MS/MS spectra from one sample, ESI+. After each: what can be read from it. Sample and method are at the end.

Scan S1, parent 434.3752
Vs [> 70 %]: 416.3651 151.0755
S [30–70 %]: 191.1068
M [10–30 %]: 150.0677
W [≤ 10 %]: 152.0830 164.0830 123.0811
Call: Precursor loses H2O to 416.3651. Tentative formulas, best first: C26H48N3O2+ 0.90. The first would be C26H47N3O2 as [M+H]+. If C26H48N3O2+: fragment formulas: 416.3651 C26H46N3O+, 191.1068 C12H15O2+, 151.0755 C9H11O2+. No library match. It comes off at 376 s.

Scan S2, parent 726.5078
Vs [> 70 %]: 597.4884
M [10–30 %]: 95.0857 [C7H11+] 81.0702 [C6H9+] 109.1014 [C8H13+] 79.0545 [C6H7+] 93.0699 [C7H9+] 121.1010 [C9H13+] 107.0857 [C8H11+]
W [≤ 10 %]: 135.1171 [C10H15+] 133.1017 [C10H13+]
Call: [M+NH4]+ of C40H69O8P; a weak lead is CCC=CCC=CCC=CCCCCCCCC(=O)OC(COC(=O)CCCCCCCC=CCC=CCCCCC)COP(=O)(O)OC or something close to it. Likely class: Glycerophospholipids. It comes off at 386 s.
Chance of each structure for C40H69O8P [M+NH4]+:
  CCC=CCC=CCC=CCCCCCCCC(=O)OC(COC(=O)CCCCCCCC=CCC=CCCCCC)COP(=O)(O)OC 0.66
  CCC=CCC=CCC=CCCCCCCCCCC(=O)OC(COC(=O)CCCCCCCC=CCC=CCCC)COP(=O)(O)OC 0.04
  none of these 0.30

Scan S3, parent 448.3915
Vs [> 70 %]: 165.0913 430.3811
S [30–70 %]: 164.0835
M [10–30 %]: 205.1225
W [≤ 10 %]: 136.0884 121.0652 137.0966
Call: Precursor loses H2O to 430.3811. Tentative formulas, best first: C27H50N3O2+ 0.61. The first would be C27H49N3O2 as [M+H]+. If C27H50N3O2+: main product ions: 430.3811 C27H48N3O+, 205.1225 C13H17O2+, 165.0913 C10H13O2+. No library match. It comes off at 389 s.

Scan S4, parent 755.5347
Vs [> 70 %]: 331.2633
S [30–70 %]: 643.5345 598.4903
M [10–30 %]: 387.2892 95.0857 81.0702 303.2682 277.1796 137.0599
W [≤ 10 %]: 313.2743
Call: Tentative formulas, best first: C41H76N2O8P+ 0.55. The first would be C41H75N2O8P as [M+H]+. If C41H76N2O8P+: fragments: 387.2892 C25H39O3+, 331.2633 C22H35O2+, 313.2743 C19H37O3+, 303.2682 C21H35O+, 277.1796 C17H25O3+, 137.0599 C8H9O2+, 95.0857 C7H11+, 81.0702 C6H9+. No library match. It comes off at 390 s.

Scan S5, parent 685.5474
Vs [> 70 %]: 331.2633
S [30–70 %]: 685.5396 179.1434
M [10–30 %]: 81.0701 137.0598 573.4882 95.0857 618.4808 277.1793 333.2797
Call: Small ions: 95.0857 C7H11+, 81.0701 C6H9+. No confident formula. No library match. It comes off at 393 s.

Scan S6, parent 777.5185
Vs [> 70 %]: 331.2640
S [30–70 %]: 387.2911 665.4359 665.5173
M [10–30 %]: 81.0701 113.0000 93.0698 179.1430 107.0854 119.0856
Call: Small ions: 119.0856 C9H11+, 107.0854 C8H11+, 93.0698 C7H9+, 81.0701 C6H9+. No confident formula. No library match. It comes off at 394 s.

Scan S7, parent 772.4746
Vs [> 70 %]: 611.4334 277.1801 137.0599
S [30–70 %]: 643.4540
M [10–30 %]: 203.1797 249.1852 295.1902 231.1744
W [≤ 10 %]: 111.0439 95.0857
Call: Small ions: 111.0439 C6H7O2+, 95.0857 C7H11+. No confident formula. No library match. It comes off at 396 s.

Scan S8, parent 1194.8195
Vs [> 70 %]: 219.1746 [C15H23O+]
S [30–70 %]: 563.2278 163.1119 [C11H15O+]
M [10–30 %]: 107.0492 [C7H7O+ hydroxybenzyl] 619.2905 675.3539 [C40H51O9+] 731.4153 [C44H59O9+] 729.2919 [C41H45O12+] 205.1224 [C13H17O2+]
W [≤ 10 %]: 149.0598 [C9H9O2+]
Call: [M+NH4]+ of C73H108O12, probably Antioxidant 1010, CC(C)(C)c1cc(CCC(=O)OCC(COC(=O)CCc2cc(C(C)(C)C)c(O)c(C(C)(C)C)c2)(COC(=O)CCc2cc(C(C)(C)C)c(O)c(C(C)(C)C)c2)COC(=O)CCc2cc(C(C)(C)C)c(O)c(C(C)(C)C)c2)cc(C(C)(C)C)c1O. It comes off at 399 s.
Chance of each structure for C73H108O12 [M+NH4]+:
  Antioxidant 1010, CC(C)(C)c1cc(CCC(=O)OCC(COC(=O)CCc2cc(C(C)(C)C)c(O)c(C(C)(C)C)c2)(COC(=O)CCc2cc(C(C)(C)C)c(O)c(C(C)(C)C)c2)COC(=O)CCc2cc(C(C)(C)C)c(O)c(C(C)(C)C)c2)cc(C(C)(C)C)c1O 0.85
  none of these 0.15

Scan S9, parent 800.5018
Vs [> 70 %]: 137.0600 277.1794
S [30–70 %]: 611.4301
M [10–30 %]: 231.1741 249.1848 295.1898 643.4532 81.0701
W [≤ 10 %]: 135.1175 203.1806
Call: Small ions: 135.1175 C10H15+, 81.0701 C6H9+. No confident formula. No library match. It comes off at 401 s.

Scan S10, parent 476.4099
Vs [> 70 %]: 431.3521 [C28H47O3+ (loss of C2H7N)] 167.0704 [C9H11O3+]
M [10–30 %]: 151.0756 [C9H11O2+] 207.1021 [C12H15O3+] 165.0911 [C10H13O2+] 193.0861 [C11H13O3+]
W [≤ 10 %]: 221.1174 [C13H17O3+] 165.0546 [C9H9O3+] 179.0711 [C10H11O3+] 189.0912 [C12H13O2+]
Call: Ion formula probably C30H54NO3+. This spectrum alone may not be enough to confirm it. It comes off at 403 s.

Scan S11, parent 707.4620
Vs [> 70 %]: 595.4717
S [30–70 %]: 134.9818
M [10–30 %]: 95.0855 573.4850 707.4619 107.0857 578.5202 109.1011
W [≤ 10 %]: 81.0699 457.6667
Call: Ion C38H69NaO8P+, likely [M+Na]+ of C38H69O8P; structure open. It comes off at 403 s.

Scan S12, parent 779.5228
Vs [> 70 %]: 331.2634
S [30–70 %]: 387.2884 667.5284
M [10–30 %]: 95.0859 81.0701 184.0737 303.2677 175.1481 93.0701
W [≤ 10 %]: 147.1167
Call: Small ions: 147.1167 C11H15+, 95.0859 C7H11+, 93.0701 C7H9+, 81.0701 C6H9+. No confident formula. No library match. It comes off at 408 s.

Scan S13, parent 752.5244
Vs [> 70 %]: 595.4719
M [10–30 %]: 93.0698 [C7H9+] 121.1013 [C9H13+] 81.0702 [C6H9+] 79.0545 [C6H7+] 95.0856 [C7H11+] 107.0856 [C8H11+] 109.1013 [C8H13+] 147.1170 [C11H15+] 133.1009 [C10H13+]
Call: [M+NH4]+ of C42H71O8P; a weak lead is CCC=CCC=CCC=CCC=CCCCCC(=O)OC(COC(=O)CCCCCCCC=CCC=CCCCCCC)COP(=O)(O)OCC or something close to it. It comes off at 413 s.

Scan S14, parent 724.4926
Vs [> 70 %]: 595.4725
M [10–30 %]: 93.0700 [C7H9+] 81.0701 [C6H9+] 79.0545 [C6H7+] 107.0856 [C8H11+] 95.0857 [C7H11+] 121.1013 [C9H13+] 135.1169 [C10H15+]
W [≤ 10 %]: 91.0543 [C7H7+] 119.0856 [C9H11+]
Call: Ion formula probably C40H71NO8P+. It comes off at 418 s.

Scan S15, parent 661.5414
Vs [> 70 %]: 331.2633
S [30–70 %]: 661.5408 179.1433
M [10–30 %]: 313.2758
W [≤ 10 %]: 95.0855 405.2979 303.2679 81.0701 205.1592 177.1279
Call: Tentative formulas, best first: C41H73O6+ 0.87. The first would be C41H72O6 as [M+H]+. If C41H73O6+: fragments: 331.2633 C22H35O2+, 303.2679 C21H35O+, 205.1592 C14H21O+, 179.1433 C12H19O+, 177.1279 C12H17O+, 95.0855 C7H11+, 81.0701 C6H9+. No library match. It comes off at 418 s.

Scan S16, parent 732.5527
Vs [> 70 %]: 575.5037 [C37H67O4+]
S [30–70 %]: 81.0701 [C6H9+] 95.0855 [C7H11+] 109.1013 [C8H13+]
M [10–30 %]: 83.0859 [C6H11+] 107.0856 [C8H11+] 93.0699 [C7H9+] 105.0701 [C8H9+] 123.1168 [C9H15+]
W [≤ 10 %]: 147.1168 [C11H15+]
Call: Ion C40H79NO8P+, likely [M+NH4]+ of C40H75O8P; structure open. Likely class: Glycerophospholipids. A better scan would help confirm this. It comes off at 421 s.
Chance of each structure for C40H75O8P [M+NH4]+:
  CCCCCC=CCC=CCCCCCCCC(=O)OC(COC(=O)CCCCCCCCCCCCCCC)COP(=O)(O)OCCC 0.28
  CCCCCC=CCC=CCCCCCCCCCC(=O)OC(COC(=O)CCCCCCCCCCCCCCC)COP(=O)(O)OC 0.12
  CCCCCCCCC=CCCCCCCCC(=O)OCC(COP(=O)(O)OC)OC(=O)CCCCCCCC=CCCCCCCCC 0.09
  none of these 0.51

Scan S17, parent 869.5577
Vs [> 70 %]: 533.2546 [C33H33N4O3+] 593.2745 [C35H37N4O5+]
S [30–70 %]: 869.5598 [C55H73N4O5+ (precursor)]
M [10–30 %]: 592.2711
W [≤ 10 %]: 459.2224 460.2219 [C27H30N3O4+] 327.1866 [C23H23N2+] 208.9464 91.1173 180.1220
Call: Ion formula probably C55H73N4O5+. It comes off at 422 s.
Chance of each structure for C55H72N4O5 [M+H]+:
  C=Cc1c(C)c2cc3nc(c4c5[nH]c(cc6nc(cc1[nH]2)C(C)=C6CC)c(C)c5C(=O)C4C(=O)OC)C(CCC(=O)OCC=C(C)CCC=C(C)CCCC(C)CCCC(C)C)C3C (in silico) 0.13
  none of these 0.87

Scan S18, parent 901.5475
Vs [> 70 %]: 533.2550 593.2766 [C35H37N4O5+]
M [10–30 %]: 592.2687 [C37H38NO6+] 460.2259 519.2400 901.5449 [C55H73N4O7+ (precursor)] 548.2805 [C36H38NO4+]
W [≤ 10 %]: 461.2354 648.7684 869.5153
Call: Ion C55H73N4O7+, likely [M+H]+ of C55H72N4O7; structure open. Likely class: Tetrapyrroles and derivatives. It comes off at 424 s.

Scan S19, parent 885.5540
Vs [> 70 %]: 547.2346 [C33H31N4O4+] 607.2591
M [10–30 %]: 579.2638 [C36H37NO6+•]
W [≤ 10 %]: 885.5476 [C55H73N4O6+ (precursor)] 859.8088 771.5037 [C46H67N4O6+] 606.2418 344.1204 210.2463 249.7482
Call: Ion formula probably C55H73N4O6+. This spectrum alone may not be enough to confirm it. It comes off at 427 s.
Chance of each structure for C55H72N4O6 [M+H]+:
  Pheophytin-b, C=Cc1c(C)c2cc3nc(c4c5[nH]c(cc6nc(cc1[nH]2)C(C=O)=C6CC)c(C)c5C(=O)C4C(=O)OC)C(CCC(=O)OCC=C(C)CCCC(C)CCCC(C)CCCC(C)C)C3C 0.31
  none of these 0.69

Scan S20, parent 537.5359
Vs [> 70 %]: 282.2789 [C18H36NO+]
M [10–30 %]: 281.2951 [C18H37N2+] 299.3058 [C18H39N2O+]
W [≤ 10 %]: 537.5372 [C34H69N2O2+ (precursor)]
Call: [M+H]+ of C34H68N2O2; probably N-[2-(hexadecanoylamino)ethyl]hexadecanamide, CCCCCCCCCCCCCCCC(=O)NCCNC(=O)CCCCCCCCCCCCCCC or a near isomer. It comes off at 429 s.
Chance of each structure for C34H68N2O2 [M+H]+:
  N-[2-(hexadecanoylamino)ethyl]hexadecanamide, CCCCCCCCCCCCCCCC(=O)NCCNC(=O)CCCCCCCCCCCCCCC 0.73
  2-hexyl-N-[2-(2-hexyldecanoylamino)ethyl]decanamide, CCCCCCCCC(CCCCCC)C(=O)NCCNC(=O)C(CCCCCC)CCCCCCCC 0.04
  none of these 0.23

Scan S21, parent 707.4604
Vs [> 70 %]: 595.4712 134.9818 [CH5NaO4P+]
M [10–30 %]: 707.4595 [C38H69NaO8P+ (precursor)] 93.0697 [C7H9+] 573.4877 95.0855 [C7H11+]
W [≤ 10 %]: 81.0701 [C6H9+] 121.1012 [C9H13+] 107.0856 [C8H11+] 578.5168
Call: Ion C38H69NaO8P+, likely [M+Na]+ of C38H69O8P; structure open. It comes off at 435 s.
Chance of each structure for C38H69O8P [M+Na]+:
  CCC=CCC=CCC=CCCCCCCCC(=O)OC(COC(=O)CCCCCCCCCCCCCCC)COP(=O)(O)OC 0.30
  CCC=CCC=CCC=CCCCCCCCC(=O)OCC(COP(=O)(O)OC)OC(=O)CCCCCCCCCCCCCCC (in silico) 0.04
  CCCCC=CCC=CCCCCCCCC(=O)OC(COC(=O)CCCCCCCC=CCCCCCCC)COP(=O)(O)OC 0.03
  none of these 0.63

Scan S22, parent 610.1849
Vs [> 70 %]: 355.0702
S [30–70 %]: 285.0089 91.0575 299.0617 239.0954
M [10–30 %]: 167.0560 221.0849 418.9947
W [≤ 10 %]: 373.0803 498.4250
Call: Likely siloxane background ion. It comes off at 438 s.

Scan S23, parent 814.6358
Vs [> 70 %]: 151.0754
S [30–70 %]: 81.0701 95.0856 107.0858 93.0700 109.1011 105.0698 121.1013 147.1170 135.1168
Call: Small ions: 147.1170 C11H15+, 135.1168 C10H15+, 121.1013 C9H13+, 109.1011 C8H13+, 107.0858 C8H11+, 105.0698 C8H9+, 95.0856 C7H11+, 93.0700 C7H9+, 81.0701 C6H9+. No confident formula. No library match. It comes off at 438 s.

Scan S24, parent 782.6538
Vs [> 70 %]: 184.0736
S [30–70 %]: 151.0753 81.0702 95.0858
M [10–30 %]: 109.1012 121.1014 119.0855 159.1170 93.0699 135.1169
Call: Small ions: 159.1170 C12H15+, 135.1169 C10H15+, 121.1014 C9H13+, 119.0855 C9H11+, 109.1012 C8H13+, 95.0858 C7H11+, 93.0699 C7H9+, 81.0702 C6H9+. No confident formula. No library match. It comes off at 443 s.

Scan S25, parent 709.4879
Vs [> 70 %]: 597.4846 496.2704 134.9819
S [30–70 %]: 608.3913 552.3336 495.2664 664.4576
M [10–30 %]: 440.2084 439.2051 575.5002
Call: No confident formula. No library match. It comes off at 451 s.

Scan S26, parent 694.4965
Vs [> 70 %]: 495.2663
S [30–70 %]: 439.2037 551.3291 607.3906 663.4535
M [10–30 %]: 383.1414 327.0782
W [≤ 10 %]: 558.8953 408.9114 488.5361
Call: Precursor loses CH5N to 663.4535. Tentative formulas, best first: C43H69NO4P+ 0.19. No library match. It comes off at 453 s.

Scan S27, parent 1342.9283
Vs [> 70 %]: 495.2660 663.4545
S [30–70 %]: 439.2036 [C26H32O4P+] 607.3909 551.3286
M [10–30 %]: 383.1414 [C22H24O4P+]
W [≤ 10 %]: 327.0788 [C18H16O4P+]
Call: Tentatively Tris(2,4-di-tert-butylphenyl)phosphate, CC(C)(C)c1ccc(OP(=O)(Oc2ccc(C(C)(C)C)cc2C(C)(C)C)Oc2ccc(C(C)(C)C)cc2C(C)(C)C)c(C(C)(C)C)c1 (C42H63O4P, [2M+NH4]+). Another ion of the same compound would help confirm this. It comes off at 454 s.

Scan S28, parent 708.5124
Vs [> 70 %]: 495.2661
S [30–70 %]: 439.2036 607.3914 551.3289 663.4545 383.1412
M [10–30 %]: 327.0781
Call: Precursor loses C2H7N to 663.4545. Tentative formulas, best first: C44H71NO4P+ 0.15. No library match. It comes off at 455 s.

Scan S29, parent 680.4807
Vs [> 70 %]: 495.2661 [C30H40O4P+]
S [30–70 %]: 607.3914 [C38H56O4P+ (loss of C4H11N)] 551.3289 [C34H48O4P+] 439.2035 [C26H32O4P+] 663.4543 [C42H64O4P+ (loss of NH3)] 383.1412 [C22H24O4P+]
M [10–30 %]: 327.0784 [C18H16O4P+]
Call: [M+NH4]+ of C42H63O4P, probably Tris(2,4-di-tert-butylphenyl)phosphate, CC(C)(C)c1ccc(OP(=O)(Oc2ccc(C(C)(C)C)cc2C(C)(C)C)Oc2ccc(C(C)(C)C)cc2C(C)(C)C)c(C(C)(C)C)c1. It comes off at 457 s.
Chance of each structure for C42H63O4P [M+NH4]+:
  Tris(2,4-di-tert-butylphenyl)phosphate, CC(C)(C)c1ccc(OP(=O)(Oc2ccc(C(C)(C)C)cc2C(C)(C)C)Oc2ccc(C(C)(C)C)cc2C(C)(C)C)c(C(C)(C)C)c1 0.84
  none of these 0.16

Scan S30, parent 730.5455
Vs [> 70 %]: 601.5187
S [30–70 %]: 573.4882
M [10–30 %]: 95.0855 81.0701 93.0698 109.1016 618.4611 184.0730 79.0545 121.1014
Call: Small ions: 121.1014 C9H13+, 109.1016 C8H13+, 95.0855 C7H11+, 93.0698 C7H9+, 81.0701 C6H9+, 79.0545 C6H7+. No confident formula. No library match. It comes off at 460 s.

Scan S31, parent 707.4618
Vs [> 70 %]: 595.4705 134.9818 [CH5NaO4P+]
M [10–30 %]: 707.4603 [C38H69NaO8P+ (precursor)] 81.0701 [C6H9+] 573.4846 [C35H66NaO4+] 95.0856 [C7H11+] 93.0701 [C7H9+]
W [≤ 10 %]: 79.0544 [C6H7+] 109.1013 [C8H13+] 121.1014 [C9H13+]
Call: Ion C38H69NaO8P+, likely [M+Na]+ of C38H69O8P; structure open. Likely class: Glycerophospholipids. It comes off at 463 s.
Chance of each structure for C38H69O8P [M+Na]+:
  CCC=CCC=CCC=CCCCCCCCC(=O)OC(COC(=O)CCCCCCCCCCCCCCC)COP(=O)(O)OC 0.30
  CCC=CCC=CCC=CCCCCCCCC(=O)OCC(COP(=O)(O)OC)OC(=O)CCCCCCCCCCCCCCC (in silico) 0.04
  CCCCC=CCC=CCCCCCCCC(=O)OC(COC(=O)CCCCCCCC=CCCCCCCC)COP(=O)(O)OC 0.03
  none of these 0.63

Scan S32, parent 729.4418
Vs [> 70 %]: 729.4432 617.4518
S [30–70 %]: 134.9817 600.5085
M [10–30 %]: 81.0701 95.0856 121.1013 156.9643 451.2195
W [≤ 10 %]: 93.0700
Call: Small ions: 121.1013 C9H13+, 95.0856 C7H11+, 93.0700 C7H9+, 81.0701 C6H9+. No confident formula. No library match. It comes off at 463 s.

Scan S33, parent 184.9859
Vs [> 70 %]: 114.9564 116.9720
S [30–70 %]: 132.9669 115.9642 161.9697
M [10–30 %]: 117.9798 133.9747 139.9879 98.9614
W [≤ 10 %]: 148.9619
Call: Likely inorganic or metal-containing ion. It comes off at 464 s.

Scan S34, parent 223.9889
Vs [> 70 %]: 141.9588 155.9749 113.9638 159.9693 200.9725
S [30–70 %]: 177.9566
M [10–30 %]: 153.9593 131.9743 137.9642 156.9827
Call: Likely inorganic or metal-containing ion. It comes off at 464 s.

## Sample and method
Sample origin: Cucumis melo
Mass spectrometer: Q Exactive
Material: leaf 3
Treatment: uninoculated control
Data set: bacterized plants
Tags: Bacterized plants
MassIVE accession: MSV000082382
